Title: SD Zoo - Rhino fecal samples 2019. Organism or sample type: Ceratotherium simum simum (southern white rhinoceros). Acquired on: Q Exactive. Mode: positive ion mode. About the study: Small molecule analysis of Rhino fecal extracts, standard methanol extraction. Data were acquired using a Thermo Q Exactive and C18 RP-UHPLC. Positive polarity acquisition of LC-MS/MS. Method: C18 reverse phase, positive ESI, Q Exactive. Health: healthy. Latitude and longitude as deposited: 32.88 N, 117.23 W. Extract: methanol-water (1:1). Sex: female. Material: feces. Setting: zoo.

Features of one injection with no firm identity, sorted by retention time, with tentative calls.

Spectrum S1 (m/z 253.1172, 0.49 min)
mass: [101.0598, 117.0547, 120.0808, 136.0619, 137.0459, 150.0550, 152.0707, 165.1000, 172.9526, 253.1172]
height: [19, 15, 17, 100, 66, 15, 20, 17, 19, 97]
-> By mass alone: 152.0707 C8H10NO2+, 136.0619 C5H6N5+, 120.0808 C8H10N+, 117.0547 C5H9O3+, 101.0598 C5H9O2+. Formula: undetermined. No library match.

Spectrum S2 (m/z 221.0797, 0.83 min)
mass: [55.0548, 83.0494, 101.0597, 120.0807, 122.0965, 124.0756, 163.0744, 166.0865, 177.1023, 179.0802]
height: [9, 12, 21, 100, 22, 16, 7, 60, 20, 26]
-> By mass alone: 101.0597 C5H9O2+, 83.0494 C5H7O+. Formula: undetermined. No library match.

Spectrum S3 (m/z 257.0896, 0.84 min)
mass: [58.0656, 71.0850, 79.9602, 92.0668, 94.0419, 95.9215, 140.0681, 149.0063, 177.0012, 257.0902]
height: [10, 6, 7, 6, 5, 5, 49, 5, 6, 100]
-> By mass alone: 58.0656 C3H8N+. Ranked ion formulas (unconfirmed): C12H12F3N2O+ 0.28. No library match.

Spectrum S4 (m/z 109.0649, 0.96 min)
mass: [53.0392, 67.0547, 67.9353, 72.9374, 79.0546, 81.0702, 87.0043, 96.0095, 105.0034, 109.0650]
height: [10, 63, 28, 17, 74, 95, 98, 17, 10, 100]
ion: ["C4H5+ loss of C3H4O", "C5H7+ loss of C2H2O", null, null, "C6H7+ loss of CH2O", "C6H9+ loss of CO", null, null, null, "C7H9O+ (precursor)"]
-> Ion formula C7H9O+; adduct and structure open. Confidence 1.00.

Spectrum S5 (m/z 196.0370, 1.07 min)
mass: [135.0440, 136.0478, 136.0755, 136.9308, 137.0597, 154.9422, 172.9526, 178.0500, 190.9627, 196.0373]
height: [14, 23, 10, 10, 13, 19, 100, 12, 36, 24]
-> Ion formula C10H7NNaO2+; adduct and structure open. Another ion of the same compound would help confirm this. Much of the strong signal is not assigned to this ion.

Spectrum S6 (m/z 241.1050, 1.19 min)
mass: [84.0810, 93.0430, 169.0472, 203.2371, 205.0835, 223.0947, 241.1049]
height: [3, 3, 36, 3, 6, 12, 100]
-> Mass differences fit H2O to 223.0947, 2 H2O to 205.0835. By mass alone: 84.0810 C5H10N+. Ranked ion formulas (unconfirmed): C10H18NaO5+ 0.23. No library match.

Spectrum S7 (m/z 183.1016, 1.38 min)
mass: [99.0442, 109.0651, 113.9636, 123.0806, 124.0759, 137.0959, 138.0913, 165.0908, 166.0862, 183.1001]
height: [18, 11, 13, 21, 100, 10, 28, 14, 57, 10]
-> Ion formula probably C10H15O3+. This spectrum alone may not be enough to confirm it. Much of the strong signal is not assigned to this ion.

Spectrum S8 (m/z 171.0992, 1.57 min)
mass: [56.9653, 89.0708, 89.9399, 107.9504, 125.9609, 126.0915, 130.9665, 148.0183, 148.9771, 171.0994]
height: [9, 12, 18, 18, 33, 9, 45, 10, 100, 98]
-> By mass alone: 126.0915 C7H12NO+. Formula: undetermined. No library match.

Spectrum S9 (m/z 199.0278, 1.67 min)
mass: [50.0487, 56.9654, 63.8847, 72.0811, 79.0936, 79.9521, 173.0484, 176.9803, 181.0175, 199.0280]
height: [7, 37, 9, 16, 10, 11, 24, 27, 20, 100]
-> Mass differences fit H2O to 181.0175. Formula: undetermined. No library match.

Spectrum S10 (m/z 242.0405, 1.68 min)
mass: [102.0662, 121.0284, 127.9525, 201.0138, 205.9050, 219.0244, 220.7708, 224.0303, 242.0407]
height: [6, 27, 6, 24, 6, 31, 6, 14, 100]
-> Mass differences fit H2O to 224.0303. Formula: undetermined. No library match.

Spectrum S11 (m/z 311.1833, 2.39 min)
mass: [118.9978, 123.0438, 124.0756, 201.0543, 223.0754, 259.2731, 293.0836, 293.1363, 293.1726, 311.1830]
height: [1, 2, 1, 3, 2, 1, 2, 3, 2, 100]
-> Mass differences fit H2O to 293.1726. By mass alone: 124.0756 C7H10NO+, 123.0438 C7H7O2+. Formula: undetermined. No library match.

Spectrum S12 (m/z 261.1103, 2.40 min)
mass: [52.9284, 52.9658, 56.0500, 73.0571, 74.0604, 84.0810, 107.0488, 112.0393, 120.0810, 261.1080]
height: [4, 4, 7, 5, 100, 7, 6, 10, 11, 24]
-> By mass alone: 120.0810 C8H10N+, 112.0393 C5H6NO2+, 107.0488 C7H7O+, 84.0810 C5H10N+, 74.0604 C3H8NO+, 56.0500 C3H6N+. Formula: undetermined. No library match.

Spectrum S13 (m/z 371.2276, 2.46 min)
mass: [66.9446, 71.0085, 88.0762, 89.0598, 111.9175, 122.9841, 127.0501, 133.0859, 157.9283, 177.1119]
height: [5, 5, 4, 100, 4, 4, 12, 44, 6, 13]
ion: [null, null, null, "C4H9O2+ from *CCOCCO", null, null, null, "C6H13O3+ from *CCOCCOCCO", null, "C8H17O4+ from *CCOCCOCCOCCO"]
-> [M+H]+ of C16H34O9, probably Octaethylene glycol, OCCOCCOCCOCCOCCOCCOCCOCCO. Confidence 0.89.
Ranked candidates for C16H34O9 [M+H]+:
  Octaethylene glycol, OCCOCCOCCOCCOCCOCCOCCOCCO 0.89
  other 0.11

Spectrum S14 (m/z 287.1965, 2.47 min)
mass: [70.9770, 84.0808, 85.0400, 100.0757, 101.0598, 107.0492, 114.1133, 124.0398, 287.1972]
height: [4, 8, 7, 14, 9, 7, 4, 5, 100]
ion: [null, "C5H10N+", "C3H5N2O+", "C5H10NO+", "C5H9O2+", "C7H7O+", null, "C6H6NO2+", "C14H27N2O4+ (precursor)"]
-> Ion formula probably C14H27N2O4+. Confidence 0.68.

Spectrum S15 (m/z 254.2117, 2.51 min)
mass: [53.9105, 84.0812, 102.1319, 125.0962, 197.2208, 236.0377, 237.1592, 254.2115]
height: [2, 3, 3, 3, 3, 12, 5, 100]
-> By mass alone: 125.0962 C8H13O+, 84.0812 C5H10N+. Formula: undetermined. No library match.

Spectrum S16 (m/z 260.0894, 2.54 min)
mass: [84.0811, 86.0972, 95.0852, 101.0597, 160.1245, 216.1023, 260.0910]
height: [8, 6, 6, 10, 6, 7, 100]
ion: ["C5H10N+", "C5H12N+", "C7H11+", "C5H9O2+", null, null, "C12H15NNaO4+ (precursor)"]
-> Likely formula C12H15NO4 ([M+Na]+, ion C12H15NNaO4+). Another ion of the same compound would help confirm this. Confidence 0.82.

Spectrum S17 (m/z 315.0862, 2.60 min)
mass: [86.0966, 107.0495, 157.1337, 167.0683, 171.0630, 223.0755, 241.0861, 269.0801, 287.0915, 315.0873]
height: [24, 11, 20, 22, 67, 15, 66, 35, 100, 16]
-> Mass differences fit CO to 287.0915, CH2O2 to 269.0801, C2H2O3 to 241.0861. By mass alone: 157.1337 C8H17N2O+, 107.0495 C7H7O+, 86.0966 C5H12N+. Formula: undetermined. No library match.

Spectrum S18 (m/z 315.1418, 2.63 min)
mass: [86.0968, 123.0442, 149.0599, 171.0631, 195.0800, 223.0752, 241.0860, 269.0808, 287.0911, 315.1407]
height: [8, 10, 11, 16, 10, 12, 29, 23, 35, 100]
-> By mass alone: 123.0442 C7H7O2+, 86.0968 C5H12N+. Formula: undetermined. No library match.

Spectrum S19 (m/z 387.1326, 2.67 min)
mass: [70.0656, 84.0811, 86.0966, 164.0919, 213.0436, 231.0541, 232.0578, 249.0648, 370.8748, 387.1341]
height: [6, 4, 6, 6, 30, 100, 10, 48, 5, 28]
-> By mass alone: 164.0919 C6H14NO4+, 86.0966 C5H12N+, 70.0656 C4H8N+. Formula: undetermined. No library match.

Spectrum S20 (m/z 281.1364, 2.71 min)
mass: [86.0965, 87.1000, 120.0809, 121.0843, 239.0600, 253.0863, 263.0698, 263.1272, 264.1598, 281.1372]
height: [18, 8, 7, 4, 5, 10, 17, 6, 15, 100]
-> By mass alone: 120.0809 C8H10N+, 86.0965 C5H12N+. Formula: undetermined. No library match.

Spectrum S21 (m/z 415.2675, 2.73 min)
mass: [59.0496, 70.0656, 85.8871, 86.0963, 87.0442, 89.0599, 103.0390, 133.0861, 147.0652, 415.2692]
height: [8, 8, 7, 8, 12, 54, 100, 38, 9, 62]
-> By mass alone: 147.0652 C6H11O4+, 133.0861 C6H13O3+, 103.0390 C4H7O3+, 89.0599 C4H9O2+, 87.0442 C4H7O2+, 86.0963 C5H12N+, 70.0656 C4H8N+, 59.0496 C3H7O+. Formula: undetermined. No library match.

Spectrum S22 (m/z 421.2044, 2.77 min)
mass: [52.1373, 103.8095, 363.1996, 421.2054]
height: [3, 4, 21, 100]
ion: [null, null, "C15H32NaO8+ loss of C2H2O2", "C17H34NaO10+ (precursor)"]
-> Likely formula C17H34O10 ([M+Na]+, ion C17H34NaO10+). Another ion of the same compound would help confirm this. Confidence 0.87.

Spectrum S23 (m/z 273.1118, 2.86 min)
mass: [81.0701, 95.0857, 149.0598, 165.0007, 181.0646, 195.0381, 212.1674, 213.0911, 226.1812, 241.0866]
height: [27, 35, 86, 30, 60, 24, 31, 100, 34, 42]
ion: ["C6H9+", "C7H11+", "C9H9O2+", null, "C13H9O+ loss of C3H8O3", null, null, "C14H13O2+ loss of C2H4O2", null, "C15H13O3+ loss of CH4O"]
-> Likely formula C16H16O4 ([M+H]+, ion C16H17O4+). A better scan would help confirm this. Confidence 0.77.
Ranked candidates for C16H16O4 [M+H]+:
  3,3'-dimethoxystilbene-4,4'-diol, COc1cc(C=Cc2ccc(O)c(OC)c2)ccc1O 0.07
  COc1ccc(C=Cc2ccc(OC)c(O)c2)cc1O 0.06
  other 0.87

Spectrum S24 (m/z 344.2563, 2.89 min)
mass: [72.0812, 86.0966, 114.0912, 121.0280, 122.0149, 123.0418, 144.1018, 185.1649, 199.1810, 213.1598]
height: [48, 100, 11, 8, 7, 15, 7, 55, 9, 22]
ion: ["C4H10N+", "C5H12N+", "C6H12NO+", "C7H5O2+", null, null, "C7H14NO2+", "C10H21N2O+", "C11H23N2O+", "C11H21N2O2+"]
-> [M+H]+ of C17H33N3O4; a weak lead is Val-Leu-Ile, CCC(C)C(NC(=O)C(CC(C)C)NC(=O)C(N)C(C)C)C(=O)O or something close to it. Class: Polypeptides. Confidence 0.51.
Ranked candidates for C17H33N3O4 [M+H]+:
  Val-Ile-Ile, CCC(C)C(NC(=O)C(NC(=O)C(N)C(C)C)C(C)CC)C(=O)O 0.06
  Val-Ile-Leu, CCC(C)C(NC(=O)C(N)C(C)C)C(=O)NC(CC(C)C)C(=O)O 0.04
  Val-Leu-Ile, CCC(C)C(NC(=O)C(CC(C)C)NC(=O)C(N)C(C)C)C(=O)O 0.03
  other 0.87

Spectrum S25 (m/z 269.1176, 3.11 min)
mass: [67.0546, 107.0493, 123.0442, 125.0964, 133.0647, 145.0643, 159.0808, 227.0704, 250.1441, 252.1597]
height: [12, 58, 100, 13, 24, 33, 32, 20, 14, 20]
ion: ["C5H7+", "C7H7O+", "C7H7O2+", null, "C9H9O+", "C10H9O+", "C11H11O+", "C14H11O3+ loss of C3H6", null, null]
-> Likely formula C17H16O3 ([M+H]+, ion C17H17O3+). Confidence 0.73.

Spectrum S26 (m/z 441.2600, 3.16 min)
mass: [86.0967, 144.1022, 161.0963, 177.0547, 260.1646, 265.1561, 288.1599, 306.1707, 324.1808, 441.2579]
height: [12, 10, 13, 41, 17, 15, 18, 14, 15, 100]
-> By mass alone: 144.1022 C7H14NO2+, 86.0967 C5H12N+. Formula: undetermined. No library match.

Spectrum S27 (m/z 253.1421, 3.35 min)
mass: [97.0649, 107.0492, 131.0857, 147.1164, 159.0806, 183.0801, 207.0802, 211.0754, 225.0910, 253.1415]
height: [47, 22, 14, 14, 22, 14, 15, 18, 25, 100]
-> By mass alone: 131.0857 C10H11+, 107.0492 C7H7O+, 97.0649 C6H9O+. Formula: undetermined. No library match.

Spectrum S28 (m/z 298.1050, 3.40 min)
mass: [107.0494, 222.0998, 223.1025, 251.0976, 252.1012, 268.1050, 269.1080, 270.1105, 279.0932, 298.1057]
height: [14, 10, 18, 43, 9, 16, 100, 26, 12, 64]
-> By mass alone: 107.0494 C7H7O+. Formula: undetermined. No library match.

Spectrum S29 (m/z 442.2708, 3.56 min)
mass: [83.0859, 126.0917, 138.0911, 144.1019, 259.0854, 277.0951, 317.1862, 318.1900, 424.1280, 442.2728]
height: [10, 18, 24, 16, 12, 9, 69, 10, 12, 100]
ion: ["C6H11+", "C7H12NO+", "C8H12NO+", "C7H14NO2+", null, null, "C18H25N2O3+", null, null, "C25H36N3O4+ (precursor)"]
-> Ion formula probably C25H36N3O4+. Confidence 0.51.

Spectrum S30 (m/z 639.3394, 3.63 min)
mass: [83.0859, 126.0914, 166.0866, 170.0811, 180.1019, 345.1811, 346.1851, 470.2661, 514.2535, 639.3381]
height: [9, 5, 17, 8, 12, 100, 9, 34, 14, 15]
ion: ["C6H11+", "C7H12NO+", "C9H12NO2+", "C8H12NO3+", "C10H14NO2+", "C19H25N2O4+", null, "C26H36N3O5+", null, "C34H47N4O8+ (precursor)"]
-> Likely formula C34H46N4O8 ([M+H]+, ion C34H47N4O8+). Class: Tetrapyrroles and derivatives. Confidence 0.89.

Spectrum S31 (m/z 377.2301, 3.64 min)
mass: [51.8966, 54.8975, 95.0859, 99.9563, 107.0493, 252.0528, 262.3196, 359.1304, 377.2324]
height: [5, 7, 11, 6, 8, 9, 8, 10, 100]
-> Ion formula probably C20H34NaO5+. Another ion of the same compound would help confirm this.

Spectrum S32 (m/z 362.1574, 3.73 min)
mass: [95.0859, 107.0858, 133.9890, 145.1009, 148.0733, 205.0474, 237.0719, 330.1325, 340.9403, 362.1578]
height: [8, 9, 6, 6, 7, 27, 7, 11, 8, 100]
ion: ["C7H11+", "C8H11+", null, "C11H13+", "C7H11NNaO+", "C9H10NaO4+", null, "C16H21NNaO5+ loss of CH4O", null, "C17H25NNaO6+ (precursor)"]
-> Ion formula probably C17H25NNaO6+. Confidence 0.73.

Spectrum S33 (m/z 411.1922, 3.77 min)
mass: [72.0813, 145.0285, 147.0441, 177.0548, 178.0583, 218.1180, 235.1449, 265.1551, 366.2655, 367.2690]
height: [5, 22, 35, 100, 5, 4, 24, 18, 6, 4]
ion: ["C4H10N+", "C9H5O2+", "C9H7O2+ coumaroyl acylium", "C10H9O3+ feruloyl acylium", null, null, "C13H19N2O2+ from *NCCCCNC(=O)C=Cc1ccc(O)cc1", "C14H21N2O3+", null, null]
-> [M+H]+ of C23H26N2O5, probably COc1cc(C=CC(=O)NCCCCNC(=O)C=Cc2ccc(O)cc2)ccc1O. Confidence 0.71.
Ranked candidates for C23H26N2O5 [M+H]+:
  COc1cc(C=CC(=O)NCCCCNC(=O)C=Cc2ccc(O)cc2)ccc1O 0.71
  Coumaroyl feruloylputrescine, COc1cc(C=CC(=O)N(CCCCN)C(=O)C=Cc2ccc(O)cc2)ccc1O 0.04
  other 0.25

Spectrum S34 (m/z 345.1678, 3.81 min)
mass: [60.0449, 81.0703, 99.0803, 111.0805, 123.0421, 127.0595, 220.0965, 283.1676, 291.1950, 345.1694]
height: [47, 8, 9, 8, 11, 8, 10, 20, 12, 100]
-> By mass alone: 111.0805 C7H11O+, 99.0803 C6H11O+, 81.0703 C6H9+, 60.0449 C2H6NO+. Formula: undetermined. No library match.
